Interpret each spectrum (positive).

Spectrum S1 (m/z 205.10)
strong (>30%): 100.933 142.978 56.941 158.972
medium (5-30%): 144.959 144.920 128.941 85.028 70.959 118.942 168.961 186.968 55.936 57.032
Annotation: Likely inorganic or metal-containing ion. (p = 0.80). tR 2.0 min.

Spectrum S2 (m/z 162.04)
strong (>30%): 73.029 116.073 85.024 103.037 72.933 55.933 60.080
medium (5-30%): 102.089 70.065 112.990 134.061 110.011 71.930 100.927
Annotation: Small ions: 73.029 C3H5O2+. tR 2.0 min.

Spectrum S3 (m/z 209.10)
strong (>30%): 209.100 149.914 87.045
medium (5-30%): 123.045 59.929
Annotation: Likely inorganic or metal-containing ion. This scan alone may not settle the call. (p = 0.78). tR 2.0 min.

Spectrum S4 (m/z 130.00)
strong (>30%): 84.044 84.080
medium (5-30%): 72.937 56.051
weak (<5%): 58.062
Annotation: Likely inorganic or metal-containing ion. This scan alone may not settle the call. (p = 0.78). tR 2.0 min.

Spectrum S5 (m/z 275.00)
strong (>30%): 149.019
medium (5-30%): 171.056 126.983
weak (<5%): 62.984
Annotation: Likely inorganic or metal-containing ion. This scan alone may not settle the call. (p = 0.78). tR 2.0 min.

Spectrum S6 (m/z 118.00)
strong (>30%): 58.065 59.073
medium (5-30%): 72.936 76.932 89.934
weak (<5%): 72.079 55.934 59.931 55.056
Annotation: Likely inorganic or metal-containing ion. This scan alone may not settle the call. (p = 0.78). tR 2.0 min.

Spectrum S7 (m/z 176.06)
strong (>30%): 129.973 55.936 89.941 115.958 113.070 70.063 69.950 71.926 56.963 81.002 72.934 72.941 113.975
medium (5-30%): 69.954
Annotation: Likely inorganic or metal-containing ion. (p = 0.80). tR 2.0 min.

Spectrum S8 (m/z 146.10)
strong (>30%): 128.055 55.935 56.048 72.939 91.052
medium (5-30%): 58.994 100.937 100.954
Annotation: Likely inorganic or metal-containing ion. This scan alone may not settle the call. (p = 0.78). tR 2.0 min.

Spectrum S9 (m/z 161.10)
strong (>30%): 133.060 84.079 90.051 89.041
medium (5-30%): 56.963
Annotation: Likely inorganic or metal-containing ion. This scan alone may not settle the call. (p = 0.78). tR 2.0 min.

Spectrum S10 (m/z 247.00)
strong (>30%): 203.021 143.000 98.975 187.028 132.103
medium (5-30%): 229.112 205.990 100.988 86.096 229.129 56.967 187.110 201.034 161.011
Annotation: Likely inorganic or metal-containing ion. This scan alone may not settle the call. (p = 0.78). tR 2.0 min.

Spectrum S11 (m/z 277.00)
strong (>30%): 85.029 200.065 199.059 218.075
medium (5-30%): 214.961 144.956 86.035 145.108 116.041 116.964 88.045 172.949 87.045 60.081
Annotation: Likely inorganic or metal-containing ion. This scan alone may not settle the call. (p = 0.78). tR 2.0 min.

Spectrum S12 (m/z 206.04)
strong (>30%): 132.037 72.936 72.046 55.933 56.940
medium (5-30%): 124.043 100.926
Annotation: Likely inorganic or metal-containing ion. This scan alone may not settle the call. (p = 0.78). tR 2.0 min.

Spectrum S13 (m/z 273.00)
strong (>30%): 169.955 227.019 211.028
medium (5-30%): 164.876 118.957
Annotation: Likely inorganic or metal-containing ion. This scan alone may not settle the call. (p = 0.78). tR 2.0 min.

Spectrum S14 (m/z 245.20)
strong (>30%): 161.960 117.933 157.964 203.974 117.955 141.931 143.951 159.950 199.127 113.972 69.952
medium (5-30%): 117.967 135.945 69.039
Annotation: Likely inorganic or metal-containing ion. (p = 0.80). tR 2.0 min.

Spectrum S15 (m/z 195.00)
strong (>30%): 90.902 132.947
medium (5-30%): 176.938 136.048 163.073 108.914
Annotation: Likely inorganic or metal-containing ion. (p = 0.80). tR 2.0 min.

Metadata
Source: Mus musculus
Acquired on: ABI Sciex 5600 TripleTOF
Study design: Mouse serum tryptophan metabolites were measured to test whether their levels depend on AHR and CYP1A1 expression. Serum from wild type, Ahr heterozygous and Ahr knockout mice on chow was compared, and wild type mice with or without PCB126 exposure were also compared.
Material: serum
Genotype: wild type
Treatment: none (chow diet)
Sample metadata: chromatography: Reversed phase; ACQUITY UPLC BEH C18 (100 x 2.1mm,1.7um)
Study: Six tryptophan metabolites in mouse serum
